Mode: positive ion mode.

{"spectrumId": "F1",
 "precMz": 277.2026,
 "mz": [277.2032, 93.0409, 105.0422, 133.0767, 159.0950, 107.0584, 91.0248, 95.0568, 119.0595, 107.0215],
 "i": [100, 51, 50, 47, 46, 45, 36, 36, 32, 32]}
Small ions: 119.0595 C7H7N2+. No formula scored well. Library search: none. Elutes at 4.4 min.

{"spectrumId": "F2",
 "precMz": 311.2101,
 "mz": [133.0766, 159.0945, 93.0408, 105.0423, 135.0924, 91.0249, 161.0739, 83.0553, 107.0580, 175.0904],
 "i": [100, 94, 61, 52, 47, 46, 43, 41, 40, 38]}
No formula scored well. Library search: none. Elutes at 4.4 min.

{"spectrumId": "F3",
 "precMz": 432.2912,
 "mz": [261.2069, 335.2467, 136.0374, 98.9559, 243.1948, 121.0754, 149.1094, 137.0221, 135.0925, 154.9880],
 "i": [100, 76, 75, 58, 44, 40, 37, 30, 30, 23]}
Tentative composition C29H38NO2+. A better scan would help confirm this. Much of the strong signal is not assigned to this ion. Elutes at 4.3 min.

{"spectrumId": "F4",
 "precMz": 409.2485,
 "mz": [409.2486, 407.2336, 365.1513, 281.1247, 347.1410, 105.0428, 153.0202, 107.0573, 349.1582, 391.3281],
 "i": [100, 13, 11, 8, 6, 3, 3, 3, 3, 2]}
Tentative composition C25H33N2O3+. A better scan would help confirm this. Elutes at 4.3 min.

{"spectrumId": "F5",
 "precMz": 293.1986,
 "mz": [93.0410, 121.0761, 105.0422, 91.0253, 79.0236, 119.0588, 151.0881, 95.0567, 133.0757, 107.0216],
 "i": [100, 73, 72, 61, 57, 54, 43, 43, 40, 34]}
Small ions: 133.0757 C8H9N2+, 121.0761 C7H9N2+. No formula scored well. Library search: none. Elutes at 4.2 min.

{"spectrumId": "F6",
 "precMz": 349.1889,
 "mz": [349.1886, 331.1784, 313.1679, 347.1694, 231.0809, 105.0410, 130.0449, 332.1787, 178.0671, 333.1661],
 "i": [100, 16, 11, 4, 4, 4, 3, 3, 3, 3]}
Neutral losses: H2O to 331.1784, 2 H2O to 313.1679. No formula scored well. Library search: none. Elutes at 4.2 min.

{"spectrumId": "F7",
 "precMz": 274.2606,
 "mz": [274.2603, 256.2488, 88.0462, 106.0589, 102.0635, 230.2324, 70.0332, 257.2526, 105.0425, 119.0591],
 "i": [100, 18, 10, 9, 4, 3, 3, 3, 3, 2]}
Neutral losses: H2O to 256.2488. No formula scored well. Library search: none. Elutes at 4.2 min.

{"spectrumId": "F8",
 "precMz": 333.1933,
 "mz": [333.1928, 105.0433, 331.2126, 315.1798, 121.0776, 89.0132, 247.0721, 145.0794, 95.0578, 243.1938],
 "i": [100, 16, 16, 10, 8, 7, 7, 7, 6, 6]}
No formula scored well. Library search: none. Elutes at 4.3 min.

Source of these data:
Sample origin: Coprinopsis atramentaria
Mass spectrometer: impact HD
Study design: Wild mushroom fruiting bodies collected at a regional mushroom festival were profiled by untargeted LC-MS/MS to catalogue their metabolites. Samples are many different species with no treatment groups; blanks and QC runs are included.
Extract: methanol
Material: mushroom fruiting body tissue
Setting: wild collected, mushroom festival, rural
Data set: Mount Pisgah Mushrooms 2019 Samples
Accession: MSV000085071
